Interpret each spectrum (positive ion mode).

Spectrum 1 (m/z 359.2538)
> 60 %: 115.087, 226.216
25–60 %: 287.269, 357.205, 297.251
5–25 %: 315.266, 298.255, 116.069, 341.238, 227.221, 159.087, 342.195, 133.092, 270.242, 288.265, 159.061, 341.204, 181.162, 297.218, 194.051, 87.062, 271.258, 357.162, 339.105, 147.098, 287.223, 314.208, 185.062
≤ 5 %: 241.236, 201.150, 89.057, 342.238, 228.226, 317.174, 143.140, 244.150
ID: C18H35N2O5+; most likely C18H34N2O5 as [M+H]+. No structure assigned. This scan alone may not settle the call. Confidence 0.84. RT 4.7 min.
Assigned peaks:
m/z 115.087 C5H11N2O+
m/z 116.069 C5H10NO2+
m/z 201.150 C11H21O3+
m/z 226.216 C14H28NO+
m/z 270.242 C16H32NO2+
m/z 287.223 C16H31O4+
m/z 287.269 C16H35N2O2+
m/z 297.218 C16H29N2O3+
m/z 297.251 C17H33N2O2+
m/z 315.266 C17H35N2O3+

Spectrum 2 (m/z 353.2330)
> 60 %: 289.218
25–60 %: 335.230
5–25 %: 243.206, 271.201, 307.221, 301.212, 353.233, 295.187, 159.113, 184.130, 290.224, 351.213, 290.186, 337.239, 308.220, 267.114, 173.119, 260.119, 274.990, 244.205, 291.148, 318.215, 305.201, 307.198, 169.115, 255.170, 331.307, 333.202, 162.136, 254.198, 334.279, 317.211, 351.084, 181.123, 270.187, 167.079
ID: Tentative composition C20H33O5+. Much of the strong signal is not assigned to this ion. RT 4.7 min.

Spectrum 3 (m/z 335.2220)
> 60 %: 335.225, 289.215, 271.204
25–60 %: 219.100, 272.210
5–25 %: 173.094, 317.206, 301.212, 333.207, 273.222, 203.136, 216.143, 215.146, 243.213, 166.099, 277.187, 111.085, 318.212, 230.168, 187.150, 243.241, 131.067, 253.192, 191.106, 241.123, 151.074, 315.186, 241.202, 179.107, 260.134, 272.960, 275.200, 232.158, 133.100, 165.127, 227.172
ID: C20H31O4+; most likely C20H30O4 as [M+H]+. No structure assigned. Confidence 0.78. RT 4.7 min.
Assigned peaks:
m/z 133.100 C10H13+
m/z 151.074 C9H11O2+
m/z 165.127 C11H17O+
m/z 173.094 C12H13O+
m/z 179.107 C11H15O2+
m/z 187.150 C14H19+
m/z 191.106 C12H15O2+
m/z 219.100 C13H15O3+
m/z 243.213 C18H27+
m/z 253.192 C19H25+
m/z 271.204 C19H27O+
m/z 273.222 C19H29O+
m/z 275.200 C18H27O2+
m/z 289.215 C19H29O2+
m/z 335.225 C20H31O4+ precursor

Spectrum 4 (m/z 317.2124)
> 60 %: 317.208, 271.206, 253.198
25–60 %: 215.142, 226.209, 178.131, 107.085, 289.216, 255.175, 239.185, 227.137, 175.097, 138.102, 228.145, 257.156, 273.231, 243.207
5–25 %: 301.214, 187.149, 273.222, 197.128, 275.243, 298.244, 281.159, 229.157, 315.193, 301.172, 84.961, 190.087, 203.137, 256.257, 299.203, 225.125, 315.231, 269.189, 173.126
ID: Tentative composition C20H29O3+. RT 4.7 min.

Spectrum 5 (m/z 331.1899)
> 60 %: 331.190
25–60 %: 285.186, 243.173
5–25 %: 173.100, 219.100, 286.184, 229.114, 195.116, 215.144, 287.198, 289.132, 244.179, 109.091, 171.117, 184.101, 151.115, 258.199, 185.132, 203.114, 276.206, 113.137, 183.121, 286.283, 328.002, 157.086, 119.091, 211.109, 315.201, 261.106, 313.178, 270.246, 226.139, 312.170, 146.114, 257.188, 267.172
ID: Ion formula C20H27O4+; adduct and structure open. RT 4.7 min.

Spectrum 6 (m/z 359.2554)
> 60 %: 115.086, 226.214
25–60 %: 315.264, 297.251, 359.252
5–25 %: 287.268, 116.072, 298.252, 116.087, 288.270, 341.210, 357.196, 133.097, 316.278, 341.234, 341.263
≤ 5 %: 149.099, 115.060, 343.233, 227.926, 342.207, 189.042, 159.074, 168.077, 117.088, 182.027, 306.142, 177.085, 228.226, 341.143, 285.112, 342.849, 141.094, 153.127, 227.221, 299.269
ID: C18H35N2O5+; most likely C18H34N2O5 as [M+H]+. No structure assigned. Confidence 0.87. RT 4.7 min.
Assigned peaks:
m/z 115.086 C5H11N2O+
m/z 116.072 C5H10NO2+
m/z 133.097 C5H13N2O2+
m/z 226.214 C14H28NO+
m/z 287.268 C16H35N2O2+
m/z 297.251 C17H33N2O2+
m/z 315.264 C17H35N2O3+
m/z 359.252 C18H35N2O5+ precursor

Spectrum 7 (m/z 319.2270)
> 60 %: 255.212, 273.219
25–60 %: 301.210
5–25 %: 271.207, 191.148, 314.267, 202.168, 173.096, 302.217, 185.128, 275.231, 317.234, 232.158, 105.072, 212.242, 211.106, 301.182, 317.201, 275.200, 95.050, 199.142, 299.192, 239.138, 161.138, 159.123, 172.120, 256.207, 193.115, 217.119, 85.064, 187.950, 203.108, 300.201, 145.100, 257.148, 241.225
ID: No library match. Formula: undetermined. Precursor loses CH2O2 to 273.219, CH2O2 + H2O to 255.212. RT 4.8 min.

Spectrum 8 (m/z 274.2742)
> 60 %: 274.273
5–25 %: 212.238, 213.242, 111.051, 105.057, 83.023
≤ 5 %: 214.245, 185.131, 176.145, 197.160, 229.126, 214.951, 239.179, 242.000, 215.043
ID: Tentative composition C16H36NO2+. RT 4.8 min.

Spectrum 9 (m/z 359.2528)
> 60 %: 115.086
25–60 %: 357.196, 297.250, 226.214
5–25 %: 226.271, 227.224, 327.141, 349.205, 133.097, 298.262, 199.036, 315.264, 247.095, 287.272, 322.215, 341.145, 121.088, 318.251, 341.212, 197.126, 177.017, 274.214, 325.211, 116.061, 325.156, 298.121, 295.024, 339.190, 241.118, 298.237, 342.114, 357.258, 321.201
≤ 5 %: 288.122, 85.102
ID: C18H35N2O5+; most likely C18H34N2O5 as [M+H]+. No structure assigned. Class: Carboxylic acids and derivatives. This scan alone may not settle the call. Confidence 0.84. RT 4.8 min.
Assigned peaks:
m/z 85.102 C6H13+
m/z 115.086 C5H11N2O+
m/z 133.097 C5H13N2O2+
m/z 197.126 C10H17N2O2+
m/z 226.214 C14H28NO+
m/z 287.272 C16H35N2O2+
m/z 297.250 C17H33N2O2+
m/z 298.237 C17H32NO3+
m/z 315.264 C17H35N2O3+
m/z 325.211 C17H29N2O4+

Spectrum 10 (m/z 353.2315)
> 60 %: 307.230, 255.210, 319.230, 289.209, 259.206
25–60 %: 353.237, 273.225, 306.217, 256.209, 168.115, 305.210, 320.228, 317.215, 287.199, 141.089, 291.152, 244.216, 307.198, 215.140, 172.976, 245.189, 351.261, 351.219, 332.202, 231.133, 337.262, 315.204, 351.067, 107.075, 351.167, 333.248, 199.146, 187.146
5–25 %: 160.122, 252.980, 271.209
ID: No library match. Formula: undetermined. RT 4.8 min.

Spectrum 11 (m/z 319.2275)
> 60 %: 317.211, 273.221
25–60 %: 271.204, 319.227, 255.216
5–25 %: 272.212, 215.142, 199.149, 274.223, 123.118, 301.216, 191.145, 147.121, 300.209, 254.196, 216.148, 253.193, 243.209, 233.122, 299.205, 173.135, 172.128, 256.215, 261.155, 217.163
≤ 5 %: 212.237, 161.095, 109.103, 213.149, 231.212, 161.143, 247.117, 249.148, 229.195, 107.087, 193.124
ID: Ion formula C20H31O3+; adduct and structure open. Class: Prenol lipids. Confidence 1.00. RT 4.8 min.
Assigned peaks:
m/z 109.103 C8H13+
m/z 123.118 C9H15+
m/z 161.095 C11H13O+
m/z 191.145 C13H19O+
m/z 199.149 C15H19+
m/z 213.149 C12H21O3+
m/z 215.142 C15H19O+
m/z 231.212 C17H27+
m/z 243.209 C18H27+
m/z 253.193 C19H25+
m/z 271.204 C19H27O+
m/z 273.221 C19H29O+
m/z 301.216 C20H29O2+
m/z 319.227 C20H31O3+ precursor

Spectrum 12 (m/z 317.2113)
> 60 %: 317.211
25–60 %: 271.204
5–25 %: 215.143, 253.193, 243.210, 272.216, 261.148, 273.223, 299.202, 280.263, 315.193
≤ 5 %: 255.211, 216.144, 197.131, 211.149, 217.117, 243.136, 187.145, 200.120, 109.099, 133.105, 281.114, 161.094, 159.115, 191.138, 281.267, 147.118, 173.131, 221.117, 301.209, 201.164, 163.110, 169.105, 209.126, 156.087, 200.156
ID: C20H29O3+; most likely C20H28O3 as [M+H]+. No structure assigned. Confidence 0.84. RT 4.9 min.
Possible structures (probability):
7-oxo-13-epi-pimara-8,15-dien-18-oic acid, C=CC1(C)CCC2=C(C1)C(=O)CC1C(C)(C(=O)O)CCCC21C as [M+H]+ 0.25
C=CC1(C)CCC2=C(CCC3C(C)(C(=O)O)CCCC23C)C1=O as [M+H]+ 0.08
CC(C)C1(O)C=C2C(=O)CC3C(C)(C(=O)O)CCCC3(C)C2CC1 as [M+H-H2O]+ 0.03
Rosenonolactone, C=CC1(C)CCC2(C)C(C1)C(=O)CC1C3(C)CCCC12OC3=O as [M+H]+ 0.03
something else 0.61
Assigned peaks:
m/z 147.118 C11H15+
m/z 159.115 C12H15+
m/z 161.094 C11H13O+
m/z 173.131 C13H17+
m/z 197.131 C15H17+
m/z 201.164 C15H21+
m/z 211.149 C16H19+
m/z 215.143 C15H19O+
m/z 221.117 C13H17O3+
m/z 243.136 C16H19O2+
m/z 243.210 C18H27+
m/z 253.193 C19H25+
m/z 255.211 C19H27+
m/z 261.148 C16H21O3+
m/z 271.204 C19H27O+
m/z 273.223 C19H29O+
m/z 299.202 C20H27O2+
m/z 317.211 C20H29O3+ precursor

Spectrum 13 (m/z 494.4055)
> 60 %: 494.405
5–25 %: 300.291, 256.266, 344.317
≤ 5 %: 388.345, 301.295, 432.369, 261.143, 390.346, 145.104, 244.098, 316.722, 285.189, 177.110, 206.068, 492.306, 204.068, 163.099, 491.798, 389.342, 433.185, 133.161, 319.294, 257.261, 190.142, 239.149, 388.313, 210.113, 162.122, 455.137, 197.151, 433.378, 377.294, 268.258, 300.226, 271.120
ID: C26H56NO7+; most likely C26H55NO7 as [M+H]+. No structure assigned. This scan alone may not settle the call. Confidence 0.77. RT 4.9 min.
Assigned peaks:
m/z 190.142 C9H20NO3+
m/z 197.151 C12H21O2+
m/z 210.113 C11H16NO3+
m/z 239.149 C10H23O6+
m/z 300.291 C18H38NO2+
m/z 344.317 C20H42NO3+
m/z 388.345 C22H46NO4+
m/z 432.369 C24H50NO5+
m/z 494.405 C26H56NO7+ precursor

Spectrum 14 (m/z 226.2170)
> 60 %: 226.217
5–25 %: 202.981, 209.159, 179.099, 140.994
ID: Tentative composition C14H28NO+. This scan alone may not settle the call. RT 4.9 min.

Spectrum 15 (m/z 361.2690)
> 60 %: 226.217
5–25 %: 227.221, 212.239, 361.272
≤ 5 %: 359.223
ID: C18H37N2O5+; most likely C18H36N2O5 as [M+H]+. No structure assigned. Confidence 0.72. RT 4.9 min.
Possible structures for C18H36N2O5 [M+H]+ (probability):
CCCCCCCCCCCC(=O)NCCN(CC(=O)O)C(O)CO 0.45
CCCCCCCCCCCC(=O)NCC[N+]([O-])(CCO)CC(=O)O (in silico) 0.04
something else 0.51
Assigned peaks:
m/z 212.239 C14H30N+
m/z 226.217 C14H28NO+
m/z 361.272 C18H37N2O5+ precursor

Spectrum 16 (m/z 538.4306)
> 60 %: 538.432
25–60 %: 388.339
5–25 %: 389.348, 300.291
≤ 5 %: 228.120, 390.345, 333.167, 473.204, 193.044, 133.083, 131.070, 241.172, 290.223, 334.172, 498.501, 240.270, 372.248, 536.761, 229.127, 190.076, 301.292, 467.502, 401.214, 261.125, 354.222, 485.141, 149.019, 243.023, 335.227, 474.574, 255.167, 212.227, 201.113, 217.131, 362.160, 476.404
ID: [M+H]+ of C28H59NO8; a weak lead is CCCCCCCCCCCCN(CCOCCOCCOCCO)CCOCCOCCOCCO or something close to it. This scan alone may not settle the call. Confidence 0.69. RT 4.9 min.
Possible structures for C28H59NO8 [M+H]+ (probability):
CCCCCCCCCCCCN(CCOCCOCCOCCO)CCOCCOCCOCCO 0.69
something else 0.31
Assigned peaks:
m/z 131.070 C6H11O3+
m/z 201.113 C10H17O4+
m/z 228.120 C11H18NO4+
m/z 240.270 C16H34N+
m/z 300.291 C18H38NO2+
m/z 388.339 C22H46NO4+
m/z 538.432 C28H60NO8+ precursor

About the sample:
Species: Homo sapiens
Mass spectrometer: maXis
Preparation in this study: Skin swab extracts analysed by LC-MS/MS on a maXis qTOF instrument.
Material: skin swab extract
Title: skin swabs
Repository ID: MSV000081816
